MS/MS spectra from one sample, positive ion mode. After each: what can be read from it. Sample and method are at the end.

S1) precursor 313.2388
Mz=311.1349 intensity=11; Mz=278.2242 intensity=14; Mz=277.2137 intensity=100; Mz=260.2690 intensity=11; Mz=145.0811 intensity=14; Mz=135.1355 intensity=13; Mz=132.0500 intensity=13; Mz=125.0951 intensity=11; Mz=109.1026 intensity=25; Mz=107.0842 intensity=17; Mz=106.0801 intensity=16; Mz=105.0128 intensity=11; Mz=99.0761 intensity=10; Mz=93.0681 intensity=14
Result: Candidate ion formulas, none certain: C18H33O4+ (32% of fragment height). tR 17.4 min.

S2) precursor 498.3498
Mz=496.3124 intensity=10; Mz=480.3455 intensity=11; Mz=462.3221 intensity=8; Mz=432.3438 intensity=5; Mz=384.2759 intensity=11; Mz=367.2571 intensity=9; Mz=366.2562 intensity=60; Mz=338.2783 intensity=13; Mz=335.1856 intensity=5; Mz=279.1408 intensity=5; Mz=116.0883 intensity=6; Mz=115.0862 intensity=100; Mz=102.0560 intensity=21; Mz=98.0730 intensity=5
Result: Small ions: 115.0862 C5H11N2O+, 102.0560 C4H8NO2+. tR 17.7 min.

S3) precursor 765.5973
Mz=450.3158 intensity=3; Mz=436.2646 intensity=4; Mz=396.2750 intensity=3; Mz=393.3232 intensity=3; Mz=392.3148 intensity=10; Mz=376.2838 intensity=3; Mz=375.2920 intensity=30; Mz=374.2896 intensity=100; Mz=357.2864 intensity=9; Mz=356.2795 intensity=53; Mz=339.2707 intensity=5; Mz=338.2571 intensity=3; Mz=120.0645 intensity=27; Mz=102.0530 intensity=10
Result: Small ions: 120.0645 C4H10NO3+, 102.0530 C4H8NO2+. tR 17.7 min.

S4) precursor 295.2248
Mz=293.0976 intensity=8; Mz=278.2146 intensity=15; Mz=277.2133 intensity=100 id=C18H29O2+ (H2O lost); Mz=268.0553 intensity=8; Mz=259.2154 intensity=15; Mz=134.0984 intensity=8; Mz=121.0937 intensity=8; Mz=121.0153 intensity=8; Mz=109.1003 intensity=8 id=C8H13+; Mz=107.0841 intensity=11 id=C8H11+; Mz=106.0769 intensity=7; Mz=105.0662 intensity=41; Mz=97.0626 intensity=11 id=C6H9O+; Mz=91.0507 intensity=36
Result: Best ion formula, uncertain: C18H31O3+. (p = 0.87). tR 17.8 min.

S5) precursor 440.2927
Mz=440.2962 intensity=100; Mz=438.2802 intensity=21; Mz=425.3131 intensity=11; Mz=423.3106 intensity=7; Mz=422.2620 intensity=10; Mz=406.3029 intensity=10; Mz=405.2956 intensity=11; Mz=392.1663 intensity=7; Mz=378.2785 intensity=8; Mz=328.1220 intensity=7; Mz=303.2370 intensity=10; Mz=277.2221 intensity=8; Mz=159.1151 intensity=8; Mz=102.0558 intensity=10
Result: Best ion formula, uncertain: C22H43NNaO6+. Another ion of the same compound would help confirm this. tR 17.8 min.

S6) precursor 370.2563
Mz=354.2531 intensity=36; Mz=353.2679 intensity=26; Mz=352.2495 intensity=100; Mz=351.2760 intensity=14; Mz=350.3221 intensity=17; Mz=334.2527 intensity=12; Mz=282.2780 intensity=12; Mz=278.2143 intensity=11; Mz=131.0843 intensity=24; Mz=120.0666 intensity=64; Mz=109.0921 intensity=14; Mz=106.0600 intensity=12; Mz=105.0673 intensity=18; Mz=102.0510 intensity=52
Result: Best ion formula, uncertain: C20H36NO5+. tR 17.9 min.

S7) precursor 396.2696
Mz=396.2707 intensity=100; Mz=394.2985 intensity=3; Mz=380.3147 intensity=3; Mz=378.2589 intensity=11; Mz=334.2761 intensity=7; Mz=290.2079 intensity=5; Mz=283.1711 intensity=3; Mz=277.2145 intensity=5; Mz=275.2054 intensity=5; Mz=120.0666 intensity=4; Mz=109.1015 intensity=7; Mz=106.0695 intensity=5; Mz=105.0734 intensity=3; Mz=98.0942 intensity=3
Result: The ion is C20H39NNaO5+. Another ion of the same compound would help confirm this. tR 17.9 min.

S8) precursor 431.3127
Mz=431.3156 intensity=13 id=C27H43O4+ precursor; Mz=429.2973 intensity=9; Mz=415.3199 intensity=4; Mz=414.3030 intensity=21; Mz=413.3022 intensity=100 id=C27H41O3+ (H2O lost); Mz=396.2691 intensity=5; Mz=394.2956 intensity=4; Mz=367.2970 intensity=5 id=C26H39O+ (CH2O2 + H2O lost); Mz=339.1808 intensity=6; Mz=267.1920 intensity=4 id=C16H27O3+; Mz=121.0982 intensity=5; Mz=119.1013 intensity=4; Mz=105.0621 intensity=6; Mz=91.0497 intensity=4
Result: Best ion formula, uncertain: C27H43O4+. May be an in-source fragment. (p = 0.89). tR 18.0 min.

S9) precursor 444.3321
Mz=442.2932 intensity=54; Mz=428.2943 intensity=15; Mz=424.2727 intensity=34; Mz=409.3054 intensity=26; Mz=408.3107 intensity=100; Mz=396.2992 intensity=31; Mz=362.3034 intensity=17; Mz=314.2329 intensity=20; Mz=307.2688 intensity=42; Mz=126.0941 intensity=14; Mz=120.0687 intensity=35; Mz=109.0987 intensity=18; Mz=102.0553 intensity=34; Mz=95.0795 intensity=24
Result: Neutral losses: 2 H2O to 408.3107. Small ions: 102.0553 C4H8NO2+. tR 18.0 min.

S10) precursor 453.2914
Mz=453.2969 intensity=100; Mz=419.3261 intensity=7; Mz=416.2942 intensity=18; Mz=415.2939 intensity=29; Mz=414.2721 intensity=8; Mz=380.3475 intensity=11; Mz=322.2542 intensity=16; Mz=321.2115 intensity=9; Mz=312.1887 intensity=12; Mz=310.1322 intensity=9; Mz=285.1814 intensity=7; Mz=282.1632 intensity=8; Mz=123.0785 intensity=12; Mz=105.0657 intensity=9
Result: Best ion formula, uncertain: C27H42NaO4+. Another ion of the same compound would help confirm this. tR 18.0 min.

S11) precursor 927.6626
Mz=467.3349 intensity=18; Mz=466.3267 intensity=87 id=C30H44NO3+; Mz=465.3345 intensity=64; Mz=464.3359 intensity=100 id=C27H46NO5+; Mz=448.3076 intensity=20; Mz=447.3199 intensity=14; Mz=446.3208 intensity=12; Mz=438.2777 intensity=59 id=C31H36NO+; Mz=430.3227 intensity=24; Mz=429.3152 intensity=61; Mz=428.3101 intensity=55; Mz=422.2747 intensity=14 id=C20H40NO8+; Mz=339.2702 intensity=30 id=C24H35O+; Mz=322.2515 intensity=16 id=C23H32N+
Result: Best ion formula, uncertain: C54H91N2O10+. (p = 0.87). tR 18.1 min.

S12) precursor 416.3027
Mz=399.3001 intensity=10; Mz=398.2897 intensity=53 id=C22H40NO5+ (H2O lost); Mz=396.2764 intensity=12; Mz=382.2938 intensity=55; Mz=381.2815 intensity=17; Mz=380.2799 intensity=80 id=C22H38NO4+ (2 H2O lost); Mz=378.2746 intensity=8; Mz=352.2792 intensity=15 id=C21H38NO3+ (CH2O2 + H2O lost); Mz=298.3120 intensity=10 id=C19H40NO+; Mz=279.2282 intensity=42 id=C18H31O2+; Mz=120.0645 intensity=100 id=C4H10NO3+; Mz=109.1017 intensity=9 id=C8H13+; Mz=102.0523 intensity=62; Mz=95.0787 intensity=12
Result: Best ion formula, uncertain: C22H42NO6+. This scan alone may not settle the call. (p = 0.60). tR 18.1 min.

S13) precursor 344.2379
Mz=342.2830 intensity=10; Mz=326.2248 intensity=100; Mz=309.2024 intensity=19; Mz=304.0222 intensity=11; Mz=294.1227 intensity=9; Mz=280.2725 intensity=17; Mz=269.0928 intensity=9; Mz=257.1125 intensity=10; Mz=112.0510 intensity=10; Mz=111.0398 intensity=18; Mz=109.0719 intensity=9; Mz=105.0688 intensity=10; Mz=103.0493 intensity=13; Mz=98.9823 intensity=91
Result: Neutral losses: H2O to 326.2248, H2O + NH3 to 309.2024. tR 18.5 min.

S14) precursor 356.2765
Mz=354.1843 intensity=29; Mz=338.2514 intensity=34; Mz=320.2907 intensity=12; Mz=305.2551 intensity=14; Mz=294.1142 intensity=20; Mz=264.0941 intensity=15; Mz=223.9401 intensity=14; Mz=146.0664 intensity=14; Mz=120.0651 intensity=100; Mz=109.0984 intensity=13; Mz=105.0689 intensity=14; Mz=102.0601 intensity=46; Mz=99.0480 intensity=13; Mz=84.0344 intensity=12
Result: Best ion formula, uncertain: C20H38NO4+. Another ion of the same compound would help confirm this. Much of the strong signal is not assigned to this ion. tR 18.8 min.

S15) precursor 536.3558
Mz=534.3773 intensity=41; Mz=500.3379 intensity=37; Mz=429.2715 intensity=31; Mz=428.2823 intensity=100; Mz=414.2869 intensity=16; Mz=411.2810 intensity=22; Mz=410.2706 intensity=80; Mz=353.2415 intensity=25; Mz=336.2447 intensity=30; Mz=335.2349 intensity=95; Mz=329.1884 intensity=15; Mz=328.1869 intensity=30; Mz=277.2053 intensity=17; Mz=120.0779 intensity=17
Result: Best ion formula, uncertain: C30H50NO7+. This scan alone may not settle the call. Much of the strong signal is not assigned to this ion. tR 18.8 min.

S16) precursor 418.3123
Mz=409.8753 intensity=10; Mz=401.2985 intensity=20; Mz=400.3029 intensity=87 id=C22H42NO5+ (H2O lost); Mz=399.2726 intensity=9; Mz=398.2830 intensity=14; Mz=386.2371 intensity=11; Mz=384.3010 intensity=16; Mz=383.2925 intensity=33; Mz=382.2948 intensity=100 id=C22H40NO4+ (2 H2O lost); Mz=380.2803 intensity=16; Mz=364.2819 intensity=17 id=C22H38NO3+ (3 H2O lost); Mz=302.1060 intensity=19; Mz=120.0631 intensity=69 id=C4H10NO3+; Mz=102.0531 intensity=58 id=C4H8NO2+
Result: Best ion formula, uncertain: C22H44NO6+. (p = 0.60). tR 18.9 min.

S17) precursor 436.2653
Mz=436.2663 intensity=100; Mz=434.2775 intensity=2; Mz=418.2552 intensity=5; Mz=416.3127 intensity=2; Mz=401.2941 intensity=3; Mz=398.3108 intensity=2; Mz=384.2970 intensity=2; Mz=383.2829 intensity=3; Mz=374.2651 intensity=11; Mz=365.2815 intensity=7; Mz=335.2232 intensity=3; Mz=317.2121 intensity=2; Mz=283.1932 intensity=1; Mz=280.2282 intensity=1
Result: Neutral losses: H2O to 418.2552. tR 19.1 min.

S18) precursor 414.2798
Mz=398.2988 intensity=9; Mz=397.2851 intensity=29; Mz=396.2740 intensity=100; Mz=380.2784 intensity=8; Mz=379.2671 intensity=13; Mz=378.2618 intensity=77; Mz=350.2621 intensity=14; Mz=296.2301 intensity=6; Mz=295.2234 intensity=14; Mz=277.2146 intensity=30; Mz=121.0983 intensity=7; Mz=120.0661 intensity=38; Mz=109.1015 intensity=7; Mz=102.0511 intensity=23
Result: Neutral losses: 2 H2O to 378.2618, CH2O2 + H2O to 350.2621. Small ions: 109.1015 C8H13+. tR 19.1 min.

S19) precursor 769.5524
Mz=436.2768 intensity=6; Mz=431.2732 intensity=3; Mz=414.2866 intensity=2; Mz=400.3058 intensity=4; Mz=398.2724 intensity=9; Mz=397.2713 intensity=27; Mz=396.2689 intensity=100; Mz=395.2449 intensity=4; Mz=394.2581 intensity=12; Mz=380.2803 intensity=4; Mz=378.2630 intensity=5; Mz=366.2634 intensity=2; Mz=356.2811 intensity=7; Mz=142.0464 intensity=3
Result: Ion C40H78N2NaO10+, likely [2M+Na]+ of C20H39NO5; structure open. Class: Carboxylic acids and derivatives. Another ion of the same compound would help confirm this. (p = 0.88). tR 19.2 min.

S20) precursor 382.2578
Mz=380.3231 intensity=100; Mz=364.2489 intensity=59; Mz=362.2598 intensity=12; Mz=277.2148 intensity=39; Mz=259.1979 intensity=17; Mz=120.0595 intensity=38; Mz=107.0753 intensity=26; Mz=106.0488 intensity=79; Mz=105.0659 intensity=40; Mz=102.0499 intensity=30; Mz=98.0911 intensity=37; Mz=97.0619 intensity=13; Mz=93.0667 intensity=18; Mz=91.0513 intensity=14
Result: Best ion formula, uncertain: C21H36NO5+. Much of the strong signal is not assigned to this ion. tR 19.2 min.

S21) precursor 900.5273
Mz=488.3089 intensity=11; Mz=487.3131 intensity=14; Mz=486.3077 intensity=13; Mz=466.3392 intensity=15 id=C23H48NO8+; Mz=464.3306 intensity=13; Mz=439.2111 intensity=38; Mz=438.2119 intensity=69 id=C22H32NO8+; Mz=437.1878 intensity=99; Mz=416.3243 intensity=27; Mz=415.3163 intensity=100 id=C27H43O3+; Mz=398.3085 intensity=11; Mz=397.3060 intensity=29 id=C27H41O2+; Mz=310.1268 intensity=13; Mz=309.1245 intensity=42 id=C23H17O+
Result: Best ion formula, uncertain: C46H78NO16+. (p = 0.67). tR 19.5 min.

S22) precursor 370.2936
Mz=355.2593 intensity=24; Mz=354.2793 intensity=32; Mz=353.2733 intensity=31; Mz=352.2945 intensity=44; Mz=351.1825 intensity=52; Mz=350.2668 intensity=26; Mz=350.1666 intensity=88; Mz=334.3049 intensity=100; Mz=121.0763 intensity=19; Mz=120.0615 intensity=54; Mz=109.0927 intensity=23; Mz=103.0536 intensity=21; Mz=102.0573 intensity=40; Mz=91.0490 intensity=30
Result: Best ion formula, uncertain: C21H40NO4+. This scan alone may not settle the call. Much of the strong signal is not assigned to this ion. tR 19.5 min.

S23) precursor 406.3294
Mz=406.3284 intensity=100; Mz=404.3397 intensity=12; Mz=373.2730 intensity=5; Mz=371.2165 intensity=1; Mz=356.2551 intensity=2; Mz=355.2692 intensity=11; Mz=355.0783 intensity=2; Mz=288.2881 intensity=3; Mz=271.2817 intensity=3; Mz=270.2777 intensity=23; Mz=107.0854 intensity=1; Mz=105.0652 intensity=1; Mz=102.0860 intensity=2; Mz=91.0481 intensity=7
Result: Best ion formula, uncertain: C25H44NO3+. tR 19.6 min.

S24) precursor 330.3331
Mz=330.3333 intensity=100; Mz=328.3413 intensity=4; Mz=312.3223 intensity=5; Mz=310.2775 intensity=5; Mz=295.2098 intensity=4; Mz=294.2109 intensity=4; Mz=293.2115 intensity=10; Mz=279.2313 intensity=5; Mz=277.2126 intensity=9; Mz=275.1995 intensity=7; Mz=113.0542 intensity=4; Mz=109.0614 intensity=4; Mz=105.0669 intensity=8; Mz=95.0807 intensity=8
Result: Neutral losses: H2O to 312.3223. tR 19.7 min.

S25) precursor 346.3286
Mz=346.3290 intensity=100 id=C20H44NO3+ precursor; Mz=328.3188 intensity=5 id=C20H42NO2+ (H2O lost); Mz=314.2023 intensity=2; Mz=304.1502 intensity=2; Mz=299.3181 intensity=2; Mz=298.3066 intensity=14 id=C19H40NO+ (CH4O2 lost); Mz=293.2184 intensity=3; Mz=256.0891 intensity=2; Mz=121.0933 intensity=2; Mz=118.0850 intensity=2 id=C5H12NO2+; Mz=107.0473 intensity=2; Mz=105.0750 intensity=2; Mz=97.0034 intensity=1; Mz=95.0302 intensity=2
Result: Best ion formula, uncertain: C20H44NO3+. (p = 0.51). tR 19.8 min.

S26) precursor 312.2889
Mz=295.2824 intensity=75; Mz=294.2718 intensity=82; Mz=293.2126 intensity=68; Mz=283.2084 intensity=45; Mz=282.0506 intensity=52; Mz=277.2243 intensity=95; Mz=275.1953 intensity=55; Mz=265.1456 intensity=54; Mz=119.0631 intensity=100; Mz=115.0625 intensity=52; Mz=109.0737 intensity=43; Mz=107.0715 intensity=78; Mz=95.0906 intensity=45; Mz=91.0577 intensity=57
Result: Best ion formula, uncertain: C19H38NO2+. Much of the strong signal is not assigned to this ion. tR 19.8 min.

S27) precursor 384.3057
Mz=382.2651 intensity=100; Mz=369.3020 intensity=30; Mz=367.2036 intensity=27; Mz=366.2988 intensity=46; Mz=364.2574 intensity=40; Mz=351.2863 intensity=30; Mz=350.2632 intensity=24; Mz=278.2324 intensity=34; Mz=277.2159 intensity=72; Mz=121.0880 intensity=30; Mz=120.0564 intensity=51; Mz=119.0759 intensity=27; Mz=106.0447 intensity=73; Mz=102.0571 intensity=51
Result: Unknown. tR 20.1 min.

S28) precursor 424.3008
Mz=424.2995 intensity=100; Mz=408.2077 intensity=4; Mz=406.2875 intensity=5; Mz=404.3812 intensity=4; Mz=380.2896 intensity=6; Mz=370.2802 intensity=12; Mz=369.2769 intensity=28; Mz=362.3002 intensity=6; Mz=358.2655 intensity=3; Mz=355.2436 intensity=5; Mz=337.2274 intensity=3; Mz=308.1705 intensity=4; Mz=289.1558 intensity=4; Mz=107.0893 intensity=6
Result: The ion is C22H43NNaO5+. Another ion of the same compound would help confirm this. tR 20.5 min.

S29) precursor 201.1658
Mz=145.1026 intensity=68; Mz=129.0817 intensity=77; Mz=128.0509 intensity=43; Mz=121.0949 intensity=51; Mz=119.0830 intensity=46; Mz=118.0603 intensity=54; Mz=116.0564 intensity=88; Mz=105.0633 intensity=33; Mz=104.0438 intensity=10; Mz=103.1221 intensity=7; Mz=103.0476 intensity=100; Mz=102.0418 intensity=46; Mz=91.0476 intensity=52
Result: Neutral losses: C4H8 to 145.1026. Small ions: 103.1221 C5H15N2+. tR 20.5 min.

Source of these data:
Source: Bacillus axarquiensis
Acquired on: micrOTOF-Q II
Insecticidal activity class: C
Extract: ethyl acetate
Method: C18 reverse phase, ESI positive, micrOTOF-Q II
Material: bacterial culture extract
Medium: A1 liquid medium
Study: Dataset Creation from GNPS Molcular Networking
Keywords: Marine, Bacteria
